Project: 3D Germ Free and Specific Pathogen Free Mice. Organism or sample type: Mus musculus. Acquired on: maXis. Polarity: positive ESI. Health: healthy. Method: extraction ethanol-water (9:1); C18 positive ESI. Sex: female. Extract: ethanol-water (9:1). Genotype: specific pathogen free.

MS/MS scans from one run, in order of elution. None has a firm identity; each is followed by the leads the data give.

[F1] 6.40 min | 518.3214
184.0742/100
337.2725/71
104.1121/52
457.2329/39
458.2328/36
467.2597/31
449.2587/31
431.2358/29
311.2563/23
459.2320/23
Tentative composition C26H49NO7P+. A better scan would help confirm this.

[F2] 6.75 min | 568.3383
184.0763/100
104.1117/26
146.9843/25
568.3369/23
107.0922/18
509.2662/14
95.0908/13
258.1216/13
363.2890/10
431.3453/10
A weak lead: LPC 22:6, C30H50NO7P, [M+H]+.
Assigned peaks: 146.9843 C4H4O4P+; 184.0763 C12H10NO+; 363.2890 C23H39O3+; 509.2662 C27H42O7P+; 568.3369 C30H51NO7P+ precursor

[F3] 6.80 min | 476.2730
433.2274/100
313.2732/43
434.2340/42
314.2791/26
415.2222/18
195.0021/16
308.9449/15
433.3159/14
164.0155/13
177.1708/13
Composition C21H44NNaO7P+; not identified further. Much of the strong signal is not assigned to this ion.

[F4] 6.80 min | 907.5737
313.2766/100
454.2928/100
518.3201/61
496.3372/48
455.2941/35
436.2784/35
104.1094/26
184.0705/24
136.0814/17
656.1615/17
Tentative composition C42H89N2O14P2+. A better scan would help confirm this.
Assigned peaks: 496.3372 C24H51NO7P+

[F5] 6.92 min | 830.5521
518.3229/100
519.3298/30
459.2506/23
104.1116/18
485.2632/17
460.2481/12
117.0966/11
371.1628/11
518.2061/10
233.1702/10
Tentative composition C44H81NO11P+.
Assigned peaks: 459.2506 C23H40O7P+; 460.2481 C22H39NO7P+; 518.3229 C26H49NO7P+

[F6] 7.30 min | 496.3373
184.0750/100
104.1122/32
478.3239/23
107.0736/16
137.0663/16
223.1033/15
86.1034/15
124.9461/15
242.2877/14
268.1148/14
Tentative composition C24H51NO7P+. A better scan would help confirm this.

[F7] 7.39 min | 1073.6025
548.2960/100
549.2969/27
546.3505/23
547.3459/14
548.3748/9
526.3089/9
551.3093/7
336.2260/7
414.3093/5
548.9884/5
Tentative composition C48H96N2NaO18P2+. A better scan would help confirm this. Much of the strong signal is not assigned to this ion.

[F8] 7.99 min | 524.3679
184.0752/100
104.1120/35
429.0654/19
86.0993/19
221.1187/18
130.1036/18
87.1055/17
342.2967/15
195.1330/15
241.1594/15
Composition C26H55NO7P+; not identified further. A better scan would help confirm this.
